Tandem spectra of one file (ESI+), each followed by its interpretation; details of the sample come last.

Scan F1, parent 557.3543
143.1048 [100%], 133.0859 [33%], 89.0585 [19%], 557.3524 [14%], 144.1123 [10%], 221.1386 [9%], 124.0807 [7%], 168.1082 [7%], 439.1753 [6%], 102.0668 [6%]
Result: Ion formula C26H53O12+; adduct and structure open. Some main peaks are unassigned, so the spectrum may be mixed. Retention time: 4.3 min.

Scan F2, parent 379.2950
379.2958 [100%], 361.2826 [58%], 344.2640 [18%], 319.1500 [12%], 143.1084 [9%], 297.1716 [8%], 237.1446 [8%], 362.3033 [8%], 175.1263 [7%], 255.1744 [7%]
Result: Precursor loses H2O to 361.2826. Ion formula probably C22H39N2O3+. Retention time: 4.5 min.

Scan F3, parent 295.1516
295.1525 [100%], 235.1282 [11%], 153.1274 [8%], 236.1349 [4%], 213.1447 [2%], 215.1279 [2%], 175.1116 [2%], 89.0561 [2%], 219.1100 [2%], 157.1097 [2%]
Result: Ion formula probably C14H24NaO5+. A better scan would help confirm this. Retention time: 4.3 min.

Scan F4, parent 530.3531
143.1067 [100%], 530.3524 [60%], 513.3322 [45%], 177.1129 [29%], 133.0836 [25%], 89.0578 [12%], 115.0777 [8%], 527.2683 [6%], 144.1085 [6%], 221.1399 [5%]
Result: Ion formula probably C24H52NO11+. A better scan would help confirm this. Retention time: 4.3 min.

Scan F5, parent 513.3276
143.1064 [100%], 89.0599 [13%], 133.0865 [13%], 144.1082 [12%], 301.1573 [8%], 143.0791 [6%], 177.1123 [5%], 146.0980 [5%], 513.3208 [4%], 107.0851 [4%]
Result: Ion formula probably C24H49O11+. Retention time: 4.3 min.

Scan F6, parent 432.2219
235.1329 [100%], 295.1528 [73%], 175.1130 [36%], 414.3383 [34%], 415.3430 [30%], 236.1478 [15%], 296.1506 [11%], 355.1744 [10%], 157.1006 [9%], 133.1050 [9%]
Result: Fragment formulas: 295.1528 C16H23O5+, 236.1478 C10H22NO5+, 235.1329 C14H19O3+. Ion formula probably C20H34NO9+. Retention time: 4.3 min.

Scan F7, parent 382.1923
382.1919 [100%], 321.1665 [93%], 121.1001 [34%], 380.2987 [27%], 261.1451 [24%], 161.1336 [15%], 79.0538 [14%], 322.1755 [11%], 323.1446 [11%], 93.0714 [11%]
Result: Small ions: 121.1001 C9H13+, 79.0538 C6H7+. Formula: undetermined. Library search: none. Retention time: 4.6 min.

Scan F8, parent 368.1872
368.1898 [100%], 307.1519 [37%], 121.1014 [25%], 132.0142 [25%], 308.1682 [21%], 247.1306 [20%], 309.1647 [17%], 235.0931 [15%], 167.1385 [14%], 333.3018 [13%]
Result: Ion formula probably C19H30NO4S+. A better scan would help confirm this. Retention time: 4.4 min.

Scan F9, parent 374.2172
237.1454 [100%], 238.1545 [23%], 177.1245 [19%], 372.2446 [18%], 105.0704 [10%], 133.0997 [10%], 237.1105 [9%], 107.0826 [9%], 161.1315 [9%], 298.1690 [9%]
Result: Ion formula C18H32NO7+; adduct and structure open. A better scan would help confirm this. Some main peaks are unassigned, so the spectrum may be mixed. Retention time: 4.6 min.

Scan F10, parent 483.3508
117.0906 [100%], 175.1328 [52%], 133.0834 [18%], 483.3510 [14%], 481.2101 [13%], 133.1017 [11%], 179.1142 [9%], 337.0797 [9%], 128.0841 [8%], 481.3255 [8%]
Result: Fragment formulas: 175.1328 C9H19O3+, 117.0906 C6H13O2+. Likely PPG (8), CC(O)COC(C)COC(C)COC(C)COC(C)COC(C)COC(C)COC(C)CO or a close isomer (C24H50O9, [M+H]+). Likely class: Organooxygen compounds. Retention time: 4.4 min.
Chance of each structure for C24H50O9 [M+H]+: PPG (8), CC(O)COC(C)COC(C)COC(C)COC(C)COC(C)COC(C)COC(C)CO (0.43); not listed (0.57)

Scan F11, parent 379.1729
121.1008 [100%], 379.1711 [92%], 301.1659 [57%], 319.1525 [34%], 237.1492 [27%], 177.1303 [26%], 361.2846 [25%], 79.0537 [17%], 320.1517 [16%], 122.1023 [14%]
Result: Precursor loses C2H4O2 to 319.1525. Ion formula probably C18H28NaO7+. A better scan would help confirm this. Retention time: 4.6 min.

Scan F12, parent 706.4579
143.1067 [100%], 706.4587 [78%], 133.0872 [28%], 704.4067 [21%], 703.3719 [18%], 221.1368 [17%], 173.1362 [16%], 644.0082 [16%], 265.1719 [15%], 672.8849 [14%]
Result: Ion formula probably C32H68NO15+. A better scan would help confirm this. Retention time: 4.4 min.

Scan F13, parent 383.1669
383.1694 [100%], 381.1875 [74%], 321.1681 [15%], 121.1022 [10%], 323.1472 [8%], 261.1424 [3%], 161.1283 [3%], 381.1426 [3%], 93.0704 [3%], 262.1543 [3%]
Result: Likely formula C17H28O8 ([M+Na]+, ion C17H28NaO8+). Retention time: 4.6 min.

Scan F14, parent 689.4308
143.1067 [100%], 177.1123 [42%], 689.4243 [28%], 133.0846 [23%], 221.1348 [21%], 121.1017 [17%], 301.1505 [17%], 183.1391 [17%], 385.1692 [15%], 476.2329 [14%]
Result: Ion formula probably C32H65O15+. Another ion of the same compound would help confirm this. Retention time: 4.4 min.

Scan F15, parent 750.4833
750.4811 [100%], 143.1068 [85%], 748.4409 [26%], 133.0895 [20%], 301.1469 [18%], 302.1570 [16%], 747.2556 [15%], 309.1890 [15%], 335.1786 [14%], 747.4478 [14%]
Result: Ion formula probably C34H72NO16+. A better scan would help confirm this. Retention time: 4.5 min.

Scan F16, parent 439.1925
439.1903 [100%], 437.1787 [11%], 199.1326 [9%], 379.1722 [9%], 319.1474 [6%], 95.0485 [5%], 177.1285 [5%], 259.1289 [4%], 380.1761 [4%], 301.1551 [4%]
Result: Precursor loses C2H4O2 to 379.1722, C6H12O6 to 259.1289. Ion formula probably C20H32NaO9+. A better scan would help confirm this. Retention time: 4.3 min.

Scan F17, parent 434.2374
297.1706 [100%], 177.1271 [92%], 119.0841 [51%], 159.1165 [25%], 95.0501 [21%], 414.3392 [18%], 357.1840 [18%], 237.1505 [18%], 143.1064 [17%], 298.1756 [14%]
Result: Ion formula C20H36NO9+; adduct and structure open. A better scan would help confirm this. Retention time: 4.5 min.

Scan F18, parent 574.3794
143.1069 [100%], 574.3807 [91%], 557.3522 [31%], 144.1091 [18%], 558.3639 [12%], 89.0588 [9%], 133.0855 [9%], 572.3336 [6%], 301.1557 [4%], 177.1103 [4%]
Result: Precursor loses NH3 to 557.3522. Main product ions: 557.3522 C26H53O12+, 143.1069 C8H15O2+. [M+NH4]+ of C26H52O12; best candidate, uncertain: CCCCCC(=O)OCCOCCOCCOCCOCCOCCOCCOCCOCCOCCO. Likely class: Fatty Acyls. Retention time: 4.3 min.
Chance of each structure for C26H52O12 [M+NH4]+: CCCCCC(=O)OCCOCCOCCOCCOCCOCCOCCOCCOCCOCCO (0.69); CCC(C)(C)C(=O)OCCOCCOCCOCCOCCOCCOCCOCCOCCOCCO (0.04); not listed (0.27)

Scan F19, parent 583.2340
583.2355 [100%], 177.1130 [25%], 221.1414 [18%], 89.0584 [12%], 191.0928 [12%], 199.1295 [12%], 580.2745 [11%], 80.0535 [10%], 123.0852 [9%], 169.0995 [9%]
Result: Ion formula probably C26H40NaO13+. A better scan would help confirm this. Retention time: 4.5 min.

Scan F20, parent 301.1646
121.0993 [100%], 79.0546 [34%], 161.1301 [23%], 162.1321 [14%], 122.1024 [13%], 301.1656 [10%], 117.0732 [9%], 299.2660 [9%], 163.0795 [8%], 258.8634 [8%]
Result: Ion formula C15H25O6+; adduct and structure open. A better scan would help confirm this. Some main peaks are unassigned, so the spectrum may be mixed. Retention time: 4.6 min.

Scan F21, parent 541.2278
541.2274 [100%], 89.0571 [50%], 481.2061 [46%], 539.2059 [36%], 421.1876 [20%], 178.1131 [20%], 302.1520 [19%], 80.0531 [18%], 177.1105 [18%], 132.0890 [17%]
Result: Precursor loses C2H4O2 to 481.2061. Formula: undetermined. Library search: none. Retention time: 4.5 min.

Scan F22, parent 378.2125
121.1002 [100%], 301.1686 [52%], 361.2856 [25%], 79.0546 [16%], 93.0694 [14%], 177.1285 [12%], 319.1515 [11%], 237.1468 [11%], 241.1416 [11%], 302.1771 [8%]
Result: Ion formula C17H32NO8+; adduct and structure open. A better scan would help confirm this. Retention time: 4.6 min.

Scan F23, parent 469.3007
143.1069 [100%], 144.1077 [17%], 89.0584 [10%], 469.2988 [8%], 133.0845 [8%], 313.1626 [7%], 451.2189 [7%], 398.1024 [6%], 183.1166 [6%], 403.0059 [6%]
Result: Ion formula C22H45O10+; adduct and structure open. A better scan would help confirm this. Retention time: 4.3 min.

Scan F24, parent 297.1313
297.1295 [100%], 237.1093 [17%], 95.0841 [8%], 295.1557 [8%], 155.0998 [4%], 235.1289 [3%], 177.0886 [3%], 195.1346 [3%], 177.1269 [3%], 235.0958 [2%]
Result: Precursor loses C2H4O2 to 237.1093. Assigned ions: 237.1093 C11H18NaO4+, 235.1289 C12H20NaO3+, 195.1346 C10H20NaO2+, 177.0886 C9H14NaO2+. Likely formula C13H22O6 ([M+Na]+, ion C13H22NaO6+). Retention time: 4.3 min.

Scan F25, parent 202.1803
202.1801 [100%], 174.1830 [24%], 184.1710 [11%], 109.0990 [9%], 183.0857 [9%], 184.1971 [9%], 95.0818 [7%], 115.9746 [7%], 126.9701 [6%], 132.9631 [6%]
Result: Ion formula C11H24NO2+; adduct and structure open. Retention time: 4.4 min.

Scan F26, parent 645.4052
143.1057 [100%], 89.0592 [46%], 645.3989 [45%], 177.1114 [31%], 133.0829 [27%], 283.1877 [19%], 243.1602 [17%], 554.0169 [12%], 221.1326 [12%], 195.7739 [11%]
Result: Ion formula C30H61O14+; adduct and structure open. A better scan would help confirm this. Retention time: 4.4 min.

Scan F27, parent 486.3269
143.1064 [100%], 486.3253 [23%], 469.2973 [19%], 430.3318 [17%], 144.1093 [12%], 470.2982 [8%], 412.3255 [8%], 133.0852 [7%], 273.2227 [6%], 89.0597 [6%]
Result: Main product ions: 469.2973 C22H45O10+, 143.1064 C8H15O2+, 89.0597 C4H9O2+. [M+NH4]+ of C22H44O10; best candidate, uncertain: CCCCCC(=O)OCCOCCOCCOCCOCCOCCOCCOCCO. Retention time: 4.3 min.
Chance of each structure for C22H44O10 [M+NH4]+: CCCCCC(=O)OCCOCCOCCOCCOCCOCCOCCOCCO (0.56); not listed (0.44)

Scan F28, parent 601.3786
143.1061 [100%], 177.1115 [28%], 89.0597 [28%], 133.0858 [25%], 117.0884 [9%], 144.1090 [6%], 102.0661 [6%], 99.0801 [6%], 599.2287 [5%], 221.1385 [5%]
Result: Fragment formulas: 221.1385 C10H21O5+, 143.1061 C8H15O2+, 99.0801 C6H11O+, 89.0597 C4H9O2+. Ion formula probably C28H57O13+. Retention time: 4.4 min.
Chance of each structure for C28H56O13 [M+H]+: CCCCCC(=O)OCCOCCOCCOCCOCCOCCOCCOCCOCCOCCOCCO (0.48); not listed (0.52)

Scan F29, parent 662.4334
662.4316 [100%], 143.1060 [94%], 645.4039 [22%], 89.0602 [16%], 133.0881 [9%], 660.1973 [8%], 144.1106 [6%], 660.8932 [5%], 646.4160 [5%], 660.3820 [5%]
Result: Precursor loses NH3 to 645.4039. Assigned ions: 645.4039 C30H61O14+, 143.1060 C8H15O2+, 89.0602 C4H9O2+. [M+NH4]+ of C30H60O14; best candidate, uncertain: CCCCCC(=O)OCCOCCOCCOCCOCCOCCOCCOCCOCCOCCOCCOCCO. Retention time: 4.4 min.
Chance of each structure for C30H60O14 [M+NH4]+: CCCCCC(=O)OCCOCCOCCOCCOCCOCCOCCOCCOCCOCCOCCOCCO (0.66); not listed (0.34)

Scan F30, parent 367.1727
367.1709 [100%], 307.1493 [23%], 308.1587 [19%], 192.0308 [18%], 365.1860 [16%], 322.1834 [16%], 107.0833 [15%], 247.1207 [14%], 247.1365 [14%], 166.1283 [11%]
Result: Ion formula probably C17H28NaO7+. Retention time: 4.4 min.

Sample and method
Organism: Homo sapiens
Acquired on: maXis impact HD
Extract: 90% ethanol-water
Method: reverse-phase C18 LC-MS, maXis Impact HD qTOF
Material: stool (fecal swab)
Title: American Gut Phase 1 - Metabolomics
Accession: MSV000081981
